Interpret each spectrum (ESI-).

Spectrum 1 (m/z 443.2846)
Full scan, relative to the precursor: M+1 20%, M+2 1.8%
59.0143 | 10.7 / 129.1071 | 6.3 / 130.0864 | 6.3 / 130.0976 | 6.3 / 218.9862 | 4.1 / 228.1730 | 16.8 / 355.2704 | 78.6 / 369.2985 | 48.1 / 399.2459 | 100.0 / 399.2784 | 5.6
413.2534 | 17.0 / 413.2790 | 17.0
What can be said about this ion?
Low-mass fragments fit 59.0143 C2H3O2-. Candidate ion formulas, none certain: C21H39N4O6- (score 0.10, explains 87%). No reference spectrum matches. tR 187 s. Energy setting: 30.

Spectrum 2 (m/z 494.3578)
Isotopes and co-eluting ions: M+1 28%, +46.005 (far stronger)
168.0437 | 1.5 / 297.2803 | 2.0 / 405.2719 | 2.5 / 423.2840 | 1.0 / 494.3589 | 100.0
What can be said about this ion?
Ion formula probably C25H53NO6P-. Estimated probability 0.68. tR 188 s. Energy setting: 30.
Annotated peaks: 297.2803: C19H37O2-; 405.2719: C21H42O5P- (C4H11NO lost); 423.2840: C21H44O6P- (C4H9N lost); 494.3589: C25H53NO6P- precursor
Chance of each structure for C25H54NO6P [M-H]-: CCCCCCCCCCCCCCCCCCOCC(O)COP(=O)(O)OCCN(C)C: 15%; not listed: 85%

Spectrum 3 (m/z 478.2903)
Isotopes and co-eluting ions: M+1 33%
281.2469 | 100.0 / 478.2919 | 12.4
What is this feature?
Tentatively the lipid LPE 18:1 (C23H46NO7P, [M-H]-). Estimated probability 0.56. tR 187 s. Energy setting: 30.
Annotated peaks: 281.2469: C18H33O2-; 478.2919: C23H45NO7P- precursor

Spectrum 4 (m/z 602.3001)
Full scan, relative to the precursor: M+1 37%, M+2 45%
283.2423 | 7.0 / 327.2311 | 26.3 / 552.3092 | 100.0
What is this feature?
Ion formula probably C30H50ClNO7P-. tR 183 s. Energy setting: 30.

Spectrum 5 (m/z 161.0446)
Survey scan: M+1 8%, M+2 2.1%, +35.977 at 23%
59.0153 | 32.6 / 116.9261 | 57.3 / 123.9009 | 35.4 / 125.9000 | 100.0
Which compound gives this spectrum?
Ion formula probably C6H9O5-. This ion alone may not settle the call. Some main peaks are unassigned, so the spectrum may be mixed. tR 186 s. Energy setting: 30.

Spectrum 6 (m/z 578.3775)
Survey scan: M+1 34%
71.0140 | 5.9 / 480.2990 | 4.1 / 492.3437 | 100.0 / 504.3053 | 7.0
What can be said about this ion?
Likely formula C29H58NO8P ([M-H]-, ion C29H57NO8P-). Likely class: Glycerophospholipids. Estimated probability 0.73. tR 186 s. Energy setting: 30.
Annotated peaks: 71.0140: C3H3O2-; 492.3437: C25H51NO6P- (C4H6O2 lost); 504.3053: C25H47NO7P- (C4H10O lost)

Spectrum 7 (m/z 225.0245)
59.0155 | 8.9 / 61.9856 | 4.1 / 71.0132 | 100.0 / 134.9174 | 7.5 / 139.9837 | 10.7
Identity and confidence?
Low-mass fragments fit 71.0132 C3H3O2-, 59.0155 C2H3O2-. No confident formula. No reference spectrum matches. tR 186 s. Energy setting: 30.

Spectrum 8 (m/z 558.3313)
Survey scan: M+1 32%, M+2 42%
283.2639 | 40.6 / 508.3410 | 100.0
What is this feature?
Composition C26H54ClNO7P-; not identified further. tR 182 s. Energy setting: 30.

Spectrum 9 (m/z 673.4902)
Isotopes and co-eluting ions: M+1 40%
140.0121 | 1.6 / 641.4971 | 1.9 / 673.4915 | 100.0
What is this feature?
Ion formula probably C36H70N2O7P-. tR 187 s. Energy setting: 30.

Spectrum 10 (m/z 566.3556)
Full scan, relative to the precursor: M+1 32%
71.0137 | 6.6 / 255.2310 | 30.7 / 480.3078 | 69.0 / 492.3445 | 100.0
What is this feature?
Low-mass fragments fit 71.0137 C3H3O2-. Candidate ion formulas, none certain: C31H53NO6P- (score 0.41, explains 100%). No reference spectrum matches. tR 187 s. Energy setting: 30.

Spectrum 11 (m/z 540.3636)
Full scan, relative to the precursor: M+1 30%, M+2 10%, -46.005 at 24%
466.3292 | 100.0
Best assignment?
Ion formula probably C26H55NO8P-. Likely class: Glycerophospholipids. Estimated probability 0.79. tR 187 s. Energy setting: 30.
Annotated peaks: 466.3292: C23H49NO6P- (C3H6O2 lost)

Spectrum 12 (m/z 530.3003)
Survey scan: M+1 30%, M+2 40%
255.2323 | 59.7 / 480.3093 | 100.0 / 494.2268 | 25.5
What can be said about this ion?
Composition C24H50ClNO7P-; not identified further. tR 184 s. Energy setting: 30.

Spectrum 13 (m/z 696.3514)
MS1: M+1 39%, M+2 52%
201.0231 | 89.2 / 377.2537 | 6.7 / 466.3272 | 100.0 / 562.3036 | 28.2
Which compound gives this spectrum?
Candidate ion formulas, none certain: C42H50NO8- (score 0.19, explains 97%). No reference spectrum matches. tR 187 s. Energy setting: 30.

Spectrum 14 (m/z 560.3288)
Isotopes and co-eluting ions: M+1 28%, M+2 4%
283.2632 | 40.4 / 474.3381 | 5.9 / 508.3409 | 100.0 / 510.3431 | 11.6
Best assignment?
Ion formula probably C26H54ClNO7P-. The selected precursor is its M+2 isotope peak. tR 183 s. Energy setting: 30.

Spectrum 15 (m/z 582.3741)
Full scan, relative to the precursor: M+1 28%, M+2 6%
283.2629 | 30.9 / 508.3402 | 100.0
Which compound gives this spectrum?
Likely the lipid LPC 18:0 (C26H54NO7P, [M+CH3COO]-). Estimated probability 0.80. tR 184 s. Energy setting: 30.
Annotated peaks: 283.2629: C18H35O2-; 508.3402: C25H51NO7P- (C3H6O2 lost)

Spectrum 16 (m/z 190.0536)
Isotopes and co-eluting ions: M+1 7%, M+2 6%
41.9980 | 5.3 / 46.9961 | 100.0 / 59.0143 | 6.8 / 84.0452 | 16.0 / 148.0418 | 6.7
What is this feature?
[M-H]- of C7H13NO3S; best candidate, uncertain: N-acetyl-dl-methionine, CSCCC(NC(C)=O)C(=O)O. Likely class: Carboxylic acids and derivatives. Estimated probability 0.69. tR 186 s. Energy setting: 30.
Annotated peaks: 41.9980: CNO-; 46.9961: CH3S-; 59.0143: C2H3O2-; 84.0452: C4H6NO-; 148.0418: C5H10NO2S- (C2H2O lost)
Chance of each structure for C7H13NO3S [M-H]-: N-acetyl-dl-methionine, CSCCC(NC(C)=O)C(=O)O: 69%; not listed: 31%

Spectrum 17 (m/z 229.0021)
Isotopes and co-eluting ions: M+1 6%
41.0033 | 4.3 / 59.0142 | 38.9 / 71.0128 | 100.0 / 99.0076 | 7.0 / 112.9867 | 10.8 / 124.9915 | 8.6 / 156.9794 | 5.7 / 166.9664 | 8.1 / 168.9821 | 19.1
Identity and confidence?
Mass differences fit C2H4O2 to 168.9821. Candidate ion formulas, none certain: C5H9O8S- (score 0.82, explains 97%). Under C5H9O8S-: assigned ions: 168.9821 C3H5O6S-, 166.9664 C3H3O6S-, 124.9915 C2H5O4S-, 112.9867 C4HO4-, 99.0076 C4H3O3-, 71.0128 C3H3O2-, 59.0142 C2H3O2-, 41.0033 C2HO-. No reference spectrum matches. tR 187 s. Energy setting: 30.

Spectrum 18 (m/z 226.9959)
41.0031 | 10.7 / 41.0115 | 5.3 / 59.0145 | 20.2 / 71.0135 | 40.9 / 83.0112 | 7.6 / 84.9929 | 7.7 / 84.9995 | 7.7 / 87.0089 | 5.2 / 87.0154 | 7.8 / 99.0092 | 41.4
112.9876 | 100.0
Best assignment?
Candidate ion formulas, none certain: C5H8O8P- (score 0.76, explains 78%). The first would be C5H9O8P as [M-H]-. Under C5H8O8P-: fragment formulas: 112.9876 C4HO4-, 99.0092 C4H3O3-, 87.0089 C3H3O3-, 84.9929 C3HO3-, 71.0135 C3H3O2-, 59.0145 C2H3O2-, 41.0031 C2HO-. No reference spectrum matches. tR 185 s. Energy setting: 30.

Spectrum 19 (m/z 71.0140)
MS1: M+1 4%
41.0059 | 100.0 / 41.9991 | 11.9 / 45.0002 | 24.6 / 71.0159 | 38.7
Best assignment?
Composition C3H3O2-; not identified further. May be an in-source fragment. tR 186 s. Energy setting: 30.

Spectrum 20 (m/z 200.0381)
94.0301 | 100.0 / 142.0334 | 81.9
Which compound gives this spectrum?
Ion formula probably C8H10NO3S-. This ion alone may not settle the call. Estimated probability 0.68. tR 182 s. Energy setting: 30.
Annotated peaks: 94.0301: C5H4NO-; 142.0334: C6H8NOS- (C2H2O2 lost)

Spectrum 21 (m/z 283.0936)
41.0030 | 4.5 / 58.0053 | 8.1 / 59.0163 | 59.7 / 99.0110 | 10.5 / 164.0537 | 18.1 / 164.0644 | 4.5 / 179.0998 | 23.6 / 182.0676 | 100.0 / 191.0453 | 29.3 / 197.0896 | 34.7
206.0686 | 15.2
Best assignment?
Ion formula probably C12H15N2O6-. tR 182 s. Energy setting: 30.

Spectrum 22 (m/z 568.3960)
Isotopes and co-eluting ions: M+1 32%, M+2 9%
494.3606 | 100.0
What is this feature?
Likely formula C26H56NO6P ([M+CH3COO]-, ion C28H59NO8P-). Likely class: Glycerophospholipids. Estimated probability 0.82. tR 185 s. Energy setting: 30.
Annotated peaks: 494.3606: C25H53NO6P- (C3H6O2 lost)

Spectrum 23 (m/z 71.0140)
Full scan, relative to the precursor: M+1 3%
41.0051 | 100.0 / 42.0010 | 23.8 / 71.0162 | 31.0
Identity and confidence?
Composition C3H3O2-; not identified further. May be an in-source fragment. Estimated probability 0.95. tR 185 s. Energy setting: 30.
Annotated peaks: 41.0051: C2HO- (CH2O lost)

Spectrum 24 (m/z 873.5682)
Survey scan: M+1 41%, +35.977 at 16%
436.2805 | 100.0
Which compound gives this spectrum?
Composition C42H87N2O12P2-; not identified further. Likely class: Glycerophospholipids. This ion alone may not settle the call. Estimated probability 0.98. tR 182 s. Energy setting: 30.

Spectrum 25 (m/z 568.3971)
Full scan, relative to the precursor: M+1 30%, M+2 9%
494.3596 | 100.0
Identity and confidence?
Likely formula C26H56NO6P ([M+CH3COO]-, ion C28H59NO8P-). Likely class: Glycerophospholipids. Estimated probability 0.82. tR 186 s. Energy setting: 30.
Annotated peaks: 494.3596: C25H53NO6P- (C3H6O2 lost)

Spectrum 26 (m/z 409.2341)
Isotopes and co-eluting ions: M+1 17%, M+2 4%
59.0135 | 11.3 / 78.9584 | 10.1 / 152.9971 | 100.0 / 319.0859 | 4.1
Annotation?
Likely formula C19H39O7P ([M-H]-, ion C19H38O7P-). Estimated probability 0.81. tR 187 s. Energy setting: 30.
Annotated peaks: 59.0135: C2H3O2-; 78.9584: O3P-; 152.9971: C3H6O5P-

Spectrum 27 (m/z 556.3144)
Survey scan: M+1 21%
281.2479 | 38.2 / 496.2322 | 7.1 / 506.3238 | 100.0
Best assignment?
Tentatively the lipid LPC 18:1 (C26H52NO7P, [M+Cl]-). This scan alone may not settle the call. Estimated probability 0.53. tR 183 s. Energy setting: 30.
Annotated peaks: 281.2479: C18H33O2-

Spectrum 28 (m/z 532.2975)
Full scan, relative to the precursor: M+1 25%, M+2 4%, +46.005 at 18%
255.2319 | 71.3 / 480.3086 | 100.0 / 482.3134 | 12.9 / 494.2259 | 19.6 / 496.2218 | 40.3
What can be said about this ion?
Likely the lipid LPC 16:0 (C24H50NO7P, [M+Cl]-). The selected precursor is its M+2 isotope peak. Estimated probability 0.72. tR 184 s. Energy setting: 30.

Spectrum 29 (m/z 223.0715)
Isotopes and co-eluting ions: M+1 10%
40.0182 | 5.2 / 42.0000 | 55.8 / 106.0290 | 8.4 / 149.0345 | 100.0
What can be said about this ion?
Ion formula probably C10H11N2O4-. Estimated probability 0.54. tR 183 s. Energy setting: 30.
Annotated peaks: 40.0182: C2H2N-; 42.0000: CNO-; 106.0290: C6H4NO-; 149.0345: C7H5N2O2- (C3H6O2 lost)

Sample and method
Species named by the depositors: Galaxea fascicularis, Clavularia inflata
Acquired on: ABI Sciex 6600 TripleTOF
Material: whole coral holobiont
Time: 72 h
Treatment: heat stress (33 °C)
Method: HILIC, negative mode
Sample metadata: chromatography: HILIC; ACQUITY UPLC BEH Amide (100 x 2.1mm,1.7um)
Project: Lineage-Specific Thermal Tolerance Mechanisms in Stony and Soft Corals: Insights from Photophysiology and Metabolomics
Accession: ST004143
